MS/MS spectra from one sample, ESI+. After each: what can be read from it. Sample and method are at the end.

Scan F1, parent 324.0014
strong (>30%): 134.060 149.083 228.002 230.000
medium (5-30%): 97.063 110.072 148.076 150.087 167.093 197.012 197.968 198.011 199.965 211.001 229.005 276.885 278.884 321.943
Candidate ion formulas, none certain: C10H11ClF3KNO3+ (score 0.11, explains 74%). Observed at 5.9 min.

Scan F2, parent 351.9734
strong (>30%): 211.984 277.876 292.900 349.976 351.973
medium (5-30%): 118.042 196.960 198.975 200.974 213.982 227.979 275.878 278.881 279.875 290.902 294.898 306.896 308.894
Reads as inorganic or metal-containing ion. (p = 0.80). Observed at 7.0 min.

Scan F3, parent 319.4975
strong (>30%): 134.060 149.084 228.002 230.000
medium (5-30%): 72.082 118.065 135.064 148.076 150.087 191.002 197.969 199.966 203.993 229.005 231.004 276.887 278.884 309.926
Fragments with one fitting formula: 118.065 C8H8N+, 72.082 C4H10N+. Observed at 5.8 min.

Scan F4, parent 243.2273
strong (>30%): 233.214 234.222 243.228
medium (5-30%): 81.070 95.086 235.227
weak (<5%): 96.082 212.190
Not annotated. Observed at 7.4 min.

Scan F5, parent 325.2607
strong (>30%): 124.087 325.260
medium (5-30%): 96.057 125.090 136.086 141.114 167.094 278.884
Tentative composition C17H33N4O2+. (p = 0.50). Observed at 6.6 min.
Peak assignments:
- 325.260 precursor
- 167.094 C7H11N4O+
- 141.114 C6H13N4+
- 136.086 C7H10N3+
- 124.087 C6H10N3+
- 96.057 C4H6N3+

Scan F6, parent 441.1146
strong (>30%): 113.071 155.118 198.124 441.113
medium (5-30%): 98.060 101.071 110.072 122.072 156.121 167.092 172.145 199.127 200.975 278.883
Fragments with one fitting formula: 113.071 C5H9N2O+, 101.071 C4H9N2O+. Candidate ion formulas, none certain: C18H21N2O11+ (score 0.37, explains 86%); C22H22ClN4O2S+ (score 0.08, explains 91%). Observed at 6.9 min.

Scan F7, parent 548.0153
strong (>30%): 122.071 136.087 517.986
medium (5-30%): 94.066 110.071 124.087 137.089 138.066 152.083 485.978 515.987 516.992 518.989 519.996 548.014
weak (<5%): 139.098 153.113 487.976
Likely formula C18H23Br2N5O5 ([M+H]+, ion C18H24Br2N5O5+). This scan alone may not settle the call. (p = 0.84). Observed at 6.9 min.
Peak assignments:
- 548.014 precursor
- 515.987 C17H20Br2N5O4+ loss of CH4O
- 485.978 C16H18Br2N5O3+ loss of C2H6O2
- 152.083 C7H10N3O+
- 138.066 C6H8N3O+
- 136.087 C7H10N3+
- 124.087 C6H10N3+
- 122.071 C6H8N3+
- 110.071 C5H8N3+
- 94.066 C6H8N+

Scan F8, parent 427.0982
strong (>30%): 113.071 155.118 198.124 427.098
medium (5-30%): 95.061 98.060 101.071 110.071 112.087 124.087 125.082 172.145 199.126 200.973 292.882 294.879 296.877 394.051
Fragments with one fitting formula: 113.071 C5H9N2O+, 101.071 C4H9N2O+, 95.061 C5H7N2+. Candidate ion formulas, none certain: C21H20ClN4O2S+ (score 0.09, explains 84%). Observed at 6.1 min.

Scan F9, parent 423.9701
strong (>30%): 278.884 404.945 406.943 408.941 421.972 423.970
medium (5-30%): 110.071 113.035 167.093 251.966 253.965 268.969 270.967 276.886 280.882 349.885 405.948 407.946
Reads as inorganic or metal-containing ion. (p = 0.80). Observed at 6.3 min.

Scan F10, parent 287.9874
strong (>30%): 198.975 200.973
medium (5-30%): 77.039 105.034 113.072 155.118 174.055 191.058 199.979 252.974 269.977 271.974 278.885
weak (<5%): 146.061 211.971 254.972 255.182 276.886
Precursor loses H2O to 269.977. Fragments with one fitting formula: 77.039 C6H5+. Observed at 6.8 min.

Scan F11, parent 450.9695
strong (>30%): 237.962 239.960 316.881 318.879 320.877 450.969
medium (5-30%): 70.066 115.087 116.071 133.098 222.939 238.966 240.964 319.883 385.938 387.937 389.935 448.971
Reads as inorganic or metal-containing ion. (p = 0.80). Observed at 6.3 min.

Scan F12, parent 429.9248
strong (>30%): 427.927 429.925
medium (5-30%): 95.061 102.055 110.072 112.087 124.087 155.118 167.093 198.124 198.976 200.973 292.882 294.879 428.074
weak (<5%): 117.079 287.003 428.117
Fragments with one fitting formula: 102.055 C4H8NO2+, 95.061 C5H7N2+. Observed at 6.3 min.

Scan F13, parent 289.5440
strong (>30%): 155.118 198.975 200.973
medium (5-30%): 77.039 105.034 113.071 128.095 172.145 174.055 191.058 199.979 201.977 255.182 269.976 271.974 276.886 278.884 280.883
Reads as inorganic or metal-containing ion. (p = 0.80). Observed at 6.7 min.

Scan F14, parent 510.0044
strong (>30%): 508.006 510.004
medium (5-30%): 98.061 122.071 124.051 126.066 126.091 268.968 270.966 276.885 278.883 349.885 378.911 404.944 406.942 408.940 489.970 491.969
Reads as inorganic or metal-containing ion. (p = 0.80). Observed at 6.4 min.

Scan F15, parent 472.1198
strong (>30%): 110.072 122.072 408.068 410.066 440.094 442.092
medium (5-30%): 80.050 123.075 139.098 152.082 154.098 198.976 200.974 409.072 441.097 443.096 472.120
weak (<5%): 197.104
Precursor loses CH4O to 440.094. Fragments with one fitting formula: 80.050 C5H6N+. Observed at 6.3 min.

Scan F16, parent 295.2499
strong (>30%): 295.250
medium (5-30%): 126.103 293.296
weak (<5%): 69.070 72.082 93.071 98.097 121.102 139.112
Fragments with one fitting formula: 98.097 C6H12N+, 93.071 C7H9+, 72.082 C4H10N+, 69.070 C5H9+. Observed at 6.3 min.

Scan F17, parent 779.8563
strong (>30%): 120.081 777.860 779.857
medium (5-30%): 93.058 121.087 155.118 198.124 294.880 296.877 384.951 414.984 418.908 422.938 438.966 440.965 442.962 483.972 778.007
Fragments with one fitting formula: 120.081 C8H10N+. Observed at 7.4 min.

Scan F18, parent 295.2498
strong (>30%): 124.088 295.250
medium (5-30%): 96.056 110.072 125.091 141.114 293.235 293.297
Likely formula C16H30N4O ([M+H]+, ion C16H31N4O+). This scan alone may not settle the call. (p = 0.78). Observed at 7.2 min.
Peak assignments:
- 295.250 precursor
- 141.114 C6H13N4+
- 124.088 C6H10N3+
- 110.072 C5H8N3+
- 96.056 C4H6N3+

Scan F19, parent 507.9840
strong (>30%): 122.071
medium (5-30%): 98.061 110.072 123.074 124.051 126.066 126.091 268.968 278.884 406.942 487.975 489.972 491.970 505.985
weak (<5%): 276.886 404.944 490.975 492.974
Precursor loses H2O to 489.972. Fragments with one fitting formula: 98.061 C5H8NO+. Observed at 6.4 min.

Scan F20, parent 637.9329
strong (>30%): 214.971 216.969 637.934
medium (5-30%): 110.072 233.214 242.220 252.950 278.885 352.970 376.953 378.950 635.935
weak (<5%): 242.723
Reads as inorganic or metal-containing ion. (p = 0.80). Observed at 7.2 min.

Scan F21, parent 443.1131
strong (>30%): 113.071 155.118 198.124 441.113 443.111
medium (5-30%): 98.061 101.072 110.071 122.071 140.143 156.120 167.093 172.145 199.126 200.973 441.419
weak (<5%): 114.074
Fragments with one fitting formula: 140.143 C9H18N+, 113.071 C5H9N2O+, 101.072 C4H9N2O+. Observed at 7.0 min.

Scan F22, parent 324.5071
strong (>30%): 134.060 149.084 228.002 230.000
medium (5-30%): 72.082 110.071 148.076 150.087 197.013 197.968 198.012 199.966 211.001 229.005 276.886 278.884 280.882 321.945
Fragments with one fitting formula: 72.082 C4H10N+. Observed at 5.9 min.

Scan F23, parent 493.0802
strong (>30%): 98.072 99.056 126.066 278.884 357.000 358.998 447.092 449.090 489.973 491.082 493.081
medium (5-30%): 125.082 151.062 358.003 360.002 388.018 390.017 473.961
Precursor loses CO2 to 449.090. Fragments with one fitting formula: 99.056 C4H7N2O+. Observed at 6.4 min.

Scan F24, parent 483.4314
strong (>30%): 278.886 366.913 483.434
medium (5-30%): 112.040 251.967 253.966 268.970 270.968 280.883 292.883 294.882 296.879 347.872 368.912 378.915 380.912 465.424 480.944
Precursor loses H2O to 465.424. Fragments with one fitting formula: 112.040 C5H6NO2+. Observed at 7.2 min.

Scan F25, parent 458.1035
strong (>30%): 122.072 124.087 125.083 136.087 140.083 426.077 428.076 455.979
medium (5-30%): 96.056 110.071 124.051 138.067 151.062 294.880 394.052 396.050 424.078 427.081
Tentative composition C23H22Cl2N3O3+. (p = 0.52). Observed at 6.3 min.
Peak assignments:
- 426.077 C22H18Cl2N3O2+ loss of CH4O
- 394.052 C21H14Cl2N3O+ loss of C2H8O2
- 151.062 C5H12ClN2O+
- 140.083 C6H10N3O+
- 138.067 C6H8N3O+
- 136.087 C7H10N3+
- 124.087 C6H10N3+
- 124.051 C5H6N3O+
- 122.072 C6H8N3+
- 110.071 C5H8N3+
- 96.056 C4H6N3+

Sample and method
Organism or sample type: Pseudoceratina (sponge)
Study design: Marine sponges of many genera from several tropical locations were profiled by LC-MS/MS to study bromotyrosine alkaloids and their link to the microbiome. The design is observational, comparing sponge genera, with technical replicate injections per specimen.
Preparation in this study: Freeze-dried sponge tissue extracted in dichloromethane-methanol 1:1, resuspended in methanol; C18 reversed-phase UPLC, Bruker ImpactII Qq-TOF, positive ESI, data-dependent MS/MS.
Material: frozen sponge tissue
Extract: dichloromethane-methanol (1:1)
Method: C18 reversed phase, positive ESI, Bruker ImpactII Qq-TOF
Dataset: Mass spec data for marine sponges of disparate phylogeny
Keywords: Marine sponge, Natural products
Accession: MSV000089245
